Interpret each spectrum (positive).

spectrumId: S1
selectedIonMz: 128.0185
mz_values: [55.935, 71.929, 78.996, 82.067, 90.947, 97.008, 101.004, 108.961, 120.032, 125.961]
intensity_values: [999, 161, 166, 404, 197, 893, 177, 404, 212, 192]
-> Unknown. Retention time: 77 s.

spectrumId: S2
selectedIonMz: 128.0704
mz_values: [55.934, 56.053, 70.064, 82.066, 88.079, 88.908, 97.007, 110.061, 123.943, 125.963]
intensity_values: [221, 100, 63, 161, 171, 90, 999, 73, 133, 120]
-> Best ion formula, uncertain: C6H10NO2+. Much of the strong signal is not assigned to this ion. Retention time: 181 s.

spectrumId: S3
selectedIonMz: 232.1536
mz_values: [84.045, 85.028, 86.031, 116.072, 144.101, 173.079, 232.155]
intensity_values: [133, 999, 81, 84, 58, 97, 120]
label: ["C4H6NO+", "C4H5O2+", null, null, null, null, "C11H22NO4+ precursor"]
-> Composition C11H22NO4+; not identified further. This scan alone may not settle the call. Estimated probability 0.98. Retention time: 61 s.

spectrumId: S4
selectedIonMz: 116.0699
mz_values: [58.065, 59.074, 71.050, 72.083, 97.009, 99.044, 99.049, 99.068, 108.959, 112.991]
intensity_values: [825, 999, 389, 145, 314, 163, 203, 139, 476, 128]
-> Best ion formula, uncertain: C5H10NO2+. Retention time: 115 s.

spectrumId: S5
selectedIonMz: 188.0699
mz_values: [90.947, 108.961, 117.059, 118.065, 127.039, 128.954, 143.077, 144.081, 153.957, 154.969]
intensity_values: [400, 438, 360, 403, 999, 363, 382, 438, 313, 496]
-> Best ion formula, uncertain: C11H10NO2+. Much of the strong signal is not assigned to this ion. Retention time: 93 s.

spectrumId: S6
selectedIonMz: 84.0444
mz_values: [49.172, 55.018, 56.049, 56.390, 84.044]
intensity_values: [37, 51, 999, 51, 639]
label: [null, "C3H3O+", "C3H6N+", null, "C4H6NO+ precursor"]
-> Ion C4H6NO+, likely [M+H]+ of C4H5NO; structure open. This scan alone may not settle the call. Estimated probability 0.75. Retention time: 57 s.

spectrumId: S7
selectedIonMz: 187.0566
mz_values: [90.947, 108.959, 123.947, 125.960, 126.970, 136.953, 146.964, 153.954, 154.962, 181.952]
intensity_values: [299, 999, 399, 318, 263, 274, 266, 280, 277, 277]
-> Best ion formula, uncertain: C6H12NaO5+. The call may need more than this one scan. Much of the strong signal is not assigned to this ion. Retention time: 72 s.

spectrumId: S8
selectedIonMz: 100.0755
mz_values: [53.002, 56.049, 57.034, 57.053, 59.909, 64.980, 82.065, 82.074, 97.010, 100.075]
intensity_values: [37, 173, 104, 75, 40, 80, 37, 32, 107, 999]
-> Composition C5H10NO+; not identified further. Retention time: 67 s.

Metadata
Organism: Dictyotales
Mass spectrometer: UHPLC-ESI-MS qTof
Study design: Metabolomic profiles of a worldwide collection of brown algae of the order Dictyotales were acquired to link chemistry to phylogeny and environment. Runs are individual algal specimens plus methanol blanks.
Preparation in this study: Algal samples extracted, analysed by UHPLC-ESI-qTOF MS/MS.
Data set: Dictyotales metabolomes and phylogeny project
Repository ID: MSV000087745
